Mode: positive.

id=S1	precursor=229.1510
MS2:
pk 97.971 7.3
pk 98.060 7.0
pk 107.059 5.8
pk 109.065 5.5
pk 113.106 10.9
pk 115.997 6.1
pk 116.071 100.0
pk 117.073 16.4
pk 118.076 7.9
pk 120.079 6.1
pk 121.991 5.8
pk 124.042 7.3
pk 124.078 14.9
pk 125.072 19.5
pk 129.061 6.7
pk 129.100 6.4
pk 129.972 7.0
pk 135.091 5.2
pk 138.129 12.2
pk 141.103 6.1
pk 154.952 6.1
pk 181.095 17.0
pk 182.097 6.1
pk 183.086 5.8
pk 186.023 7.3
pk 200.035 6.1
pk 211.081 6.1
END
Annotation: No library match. No confident formula. Low-mass fragments fit 138.129 C9H16N+, 113.106 C6H13N2+. Eluted at 14.4 min.

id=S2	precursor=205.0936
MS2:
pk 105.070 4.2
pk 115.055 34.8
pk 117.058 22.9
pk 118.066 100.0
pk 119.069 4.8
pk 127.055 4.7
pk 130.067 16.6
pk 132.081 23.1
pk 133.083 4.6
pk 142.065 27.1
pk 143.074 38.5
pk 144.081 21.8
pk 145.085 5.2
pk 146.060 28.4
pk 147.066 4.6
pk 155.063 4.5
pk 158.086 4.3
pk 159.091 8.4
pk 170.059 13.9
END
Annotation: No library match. No confident formula. Low-mass fragments fit 132.081 C9H10N+. Eluted at 13.8 min.

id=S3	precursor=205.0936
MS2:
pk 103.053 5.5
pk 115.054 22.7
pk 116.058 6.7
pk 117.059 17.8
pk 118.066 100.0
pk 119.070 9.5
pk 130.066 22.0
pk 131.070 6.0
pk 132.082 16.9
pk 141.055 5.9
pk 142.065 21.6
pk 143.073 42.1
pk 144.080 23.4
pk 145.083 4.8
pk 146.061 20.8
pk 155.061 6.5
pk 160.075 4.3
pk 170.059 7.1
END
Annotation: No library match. No confident formula. Low-mass fragments fit 132.082 C9H10N+. Eluted at 13.8 min.

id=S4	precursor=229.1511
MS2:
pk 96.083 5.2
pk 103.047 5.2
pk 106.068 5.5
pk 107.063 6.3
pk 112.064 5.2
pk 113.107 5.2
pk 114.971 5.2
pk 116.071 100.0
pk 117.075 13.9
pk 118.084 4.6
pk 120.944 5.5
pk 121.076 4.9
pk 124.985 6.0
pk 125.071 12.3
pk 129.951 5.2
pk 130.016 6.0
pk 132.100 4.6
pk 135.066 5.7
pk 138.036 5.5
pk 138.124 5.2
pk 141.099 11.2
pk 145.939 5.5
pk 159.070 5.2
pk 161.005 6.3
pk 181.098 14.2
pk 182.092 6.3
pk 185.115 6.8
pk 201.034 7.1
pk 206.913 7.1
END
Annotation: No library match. No confident formula. Eluted at 14.4 min.

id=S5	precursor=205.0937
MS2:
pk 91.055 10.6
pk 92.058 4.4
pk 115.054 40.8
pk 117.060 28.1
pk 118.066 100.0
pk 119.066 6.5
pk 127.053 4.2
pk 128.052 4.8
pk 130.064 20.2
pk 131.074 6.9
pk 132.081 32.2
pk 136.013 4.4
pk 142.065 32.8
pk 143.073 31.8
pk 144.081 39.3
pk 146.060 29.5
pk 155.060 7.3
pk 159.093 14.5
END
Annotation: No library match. No confident formula. Low-mass fragments fit 144.081 C10H10N+, 132.081 C9H10N+, 91.055 C7H7+. Eluted at 13.9 min.

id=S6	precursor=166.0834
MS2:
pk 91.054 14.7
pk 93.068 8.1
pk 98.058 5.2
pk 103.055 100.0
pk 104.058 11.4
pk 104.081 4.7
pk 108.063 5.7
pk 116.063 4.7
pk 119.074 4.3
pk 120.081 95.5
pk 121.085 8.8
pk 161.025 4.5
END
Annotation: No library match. No confident formula. Eluted at 13.9 min.

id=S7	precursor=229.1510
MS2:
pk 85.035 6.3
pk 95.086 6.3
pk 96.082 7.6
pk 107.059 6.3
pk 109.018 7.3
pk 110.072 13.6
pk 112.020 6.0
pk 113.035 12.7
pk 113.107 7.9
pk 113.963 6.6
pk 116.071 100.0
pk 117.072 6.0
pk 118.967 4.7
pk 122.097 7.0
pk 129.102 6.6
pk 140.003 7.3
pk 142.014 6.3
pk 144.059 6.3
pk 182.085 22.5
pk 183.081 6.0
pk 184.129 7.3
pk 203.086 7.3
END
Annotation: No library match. No confident formula. Low-mass fragments fit 96.082 C6H10N+. Eluted at 14.5 min.

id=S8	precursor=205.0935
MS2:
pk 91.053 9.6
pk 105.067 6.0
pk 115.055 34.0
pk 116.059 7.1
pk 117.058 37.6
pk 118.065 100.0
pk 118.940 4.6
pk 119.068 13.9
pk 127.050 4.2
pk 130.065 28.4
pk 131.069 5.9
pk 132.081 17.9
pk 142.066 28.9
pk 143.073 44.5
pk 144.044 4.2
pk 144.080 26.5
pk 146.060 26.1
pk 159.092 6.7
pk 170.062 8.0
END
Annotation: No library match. No confident formula. Low-mass fragments fit 132.081 C9H10N+. Eluted at 13.7 min.

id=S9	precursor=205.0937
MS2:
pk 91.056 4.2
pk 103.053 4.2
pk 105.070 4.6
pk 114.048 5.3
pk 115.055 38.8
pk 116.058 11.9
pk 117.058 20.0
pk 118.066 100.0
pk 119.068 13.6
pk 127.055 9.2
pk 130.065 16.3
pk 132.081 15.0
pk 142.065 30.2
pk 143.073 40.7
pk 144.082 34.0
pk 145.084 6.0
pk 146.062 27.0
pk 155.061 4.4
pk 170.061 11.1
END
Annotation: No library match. No confident formula. Low-mass fragments fit 132.081 C9H10N+. Eluted at 13.6 min.

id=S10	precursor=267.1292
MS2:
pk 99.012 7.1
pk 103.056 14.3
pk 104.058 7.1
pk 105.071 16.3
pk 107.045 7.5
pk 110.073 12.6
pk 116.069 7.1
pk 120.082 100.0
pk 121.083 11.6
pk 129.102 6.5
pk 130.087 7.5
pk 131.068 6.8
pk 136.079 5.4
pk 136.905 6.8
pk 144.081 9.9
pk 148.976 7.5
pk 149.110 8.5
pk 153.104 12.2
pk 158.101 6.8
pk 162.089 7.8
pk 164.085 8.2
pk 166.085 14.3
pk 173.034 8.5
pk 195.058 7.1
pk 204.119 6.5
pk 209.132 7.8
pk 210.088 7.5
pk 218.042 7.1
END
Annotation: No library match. No confident formula. Low-mass fragments fit 153.104 C8H13N2O+, 120.082 C8H10N+, 116.069 C5H10NO2+, 105.071 C8H9+. Eluted at 14.9 min.

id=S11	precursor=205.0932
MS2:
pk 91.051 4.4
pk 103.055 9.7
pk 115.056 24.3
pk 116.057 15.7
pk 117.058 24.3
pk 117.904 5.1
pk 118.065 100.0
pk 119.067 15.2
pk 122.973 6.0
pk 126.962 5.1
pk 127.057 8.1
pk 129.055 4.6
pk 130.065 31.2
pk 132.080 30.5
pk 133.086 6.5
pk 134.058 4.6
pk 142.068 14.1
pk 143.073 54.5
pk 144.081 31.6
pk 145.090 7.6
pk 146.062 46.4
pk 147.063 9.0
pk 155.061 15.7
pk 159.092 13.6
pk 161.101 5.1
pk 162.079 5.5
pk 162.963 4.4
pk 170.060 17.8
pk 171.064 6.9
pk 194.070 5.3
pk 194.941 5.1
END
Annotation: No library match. No confident formula. Low-mass fragments fit 144.081 C10H10N+. Eluted at 15.1 min.

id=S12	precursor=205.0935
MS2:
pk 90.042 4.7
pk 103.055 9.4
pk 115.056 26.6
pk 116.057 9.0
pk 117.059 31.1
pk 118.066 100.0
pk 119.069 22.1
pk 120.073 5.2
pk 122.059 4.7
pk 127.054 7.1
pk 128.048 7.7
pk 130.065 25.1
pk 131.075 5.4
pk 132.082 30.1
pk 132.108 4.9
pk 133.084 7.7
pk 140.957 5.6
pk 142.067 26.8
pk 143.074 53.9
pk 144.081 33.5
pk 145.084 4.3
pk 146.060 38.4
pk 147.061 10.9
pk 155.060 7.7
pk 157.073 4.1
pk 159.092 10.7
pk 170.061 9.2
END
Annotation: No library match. No confident formula. Low-mass fragments fit 132.082 C9H10N+. Eluted at 13.9 min.

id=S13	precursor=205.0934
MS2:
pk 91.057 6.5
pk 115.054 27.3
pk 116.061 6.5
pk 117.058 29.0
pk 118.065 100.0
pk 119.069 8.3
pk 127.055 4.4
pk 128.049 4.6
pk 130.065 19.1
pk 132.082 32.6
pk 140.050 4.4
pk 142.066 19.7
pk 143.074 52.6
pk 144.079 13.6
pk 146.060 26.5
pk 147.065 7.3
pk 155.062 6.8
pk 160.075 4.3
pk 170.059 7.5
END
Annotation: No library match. No confident formula. Low-mass fragments fit 132.082 C9H10N+. Eluted at 13.7 min.

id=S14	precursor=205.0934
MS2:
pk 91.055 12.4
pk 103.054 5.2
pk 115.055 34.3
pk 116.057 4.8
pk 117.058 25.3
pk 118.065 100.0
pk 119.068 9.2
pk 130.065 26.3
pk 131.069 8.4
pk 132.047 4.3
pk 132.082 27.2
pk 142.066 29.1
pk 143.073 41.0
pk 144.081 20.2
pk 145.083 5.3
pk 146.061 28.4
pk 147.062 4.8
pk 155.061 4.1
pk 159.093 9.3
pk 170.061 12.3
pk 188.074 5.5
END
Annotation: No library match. No confident formula. Low-mass fragments fit 132.082 C9H10N+. Eluted at 13.6 min.

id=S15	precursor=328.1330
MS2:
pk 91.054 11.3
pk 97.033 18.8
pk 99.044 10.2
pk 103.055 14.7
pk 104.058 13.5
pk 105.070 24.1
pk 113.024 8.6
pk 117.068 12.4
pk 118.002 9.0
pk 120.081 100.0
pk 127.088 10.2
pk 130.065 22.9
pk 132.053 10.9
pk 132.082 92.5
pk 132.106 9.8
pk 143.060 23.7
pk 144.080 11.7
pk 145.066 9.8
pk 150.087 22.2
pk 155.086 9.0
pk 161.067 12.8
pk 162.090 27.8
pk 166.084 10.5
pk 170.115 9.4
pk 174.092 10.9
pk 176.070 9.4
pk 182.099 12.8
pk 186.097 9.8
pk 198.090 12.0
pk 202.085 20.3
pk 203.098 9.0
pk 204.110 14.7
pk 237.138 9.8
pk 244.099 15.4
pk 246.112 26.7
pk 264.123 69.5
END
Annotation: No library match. No confident formula. Low-mass fragments fit 132.082 C9H10N+, 120.081 C8H10N+, 105.070 C8H9+, 103.055 C8H7+, 91.054 C7H7+. Eluted at 13.7 min.

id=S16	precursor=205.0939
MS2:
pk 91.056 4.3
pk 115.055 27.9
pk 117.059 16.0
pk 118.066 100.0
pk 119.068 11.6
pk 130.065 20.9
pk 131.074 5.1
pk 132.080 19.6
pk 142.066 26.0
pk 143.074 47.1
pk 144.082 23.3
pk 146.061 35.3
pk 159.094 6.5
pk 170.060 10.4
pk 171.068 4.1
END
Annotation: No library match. No confident formula. Low-mass fragments fit 144.082 C10H10N+. Eluted at 15.1 min.

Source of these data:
Source: Pseudomonas aeruginosa
Instrument: maXis
Preparation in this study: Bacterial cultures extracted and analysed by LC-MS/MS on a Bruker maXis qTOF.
Strain: PAO1
Treatment: phenazine-1-carboxamide
Genotype: wild type
Title: Paeruginosa PAO1 - PhzF2 metabolomics
Repository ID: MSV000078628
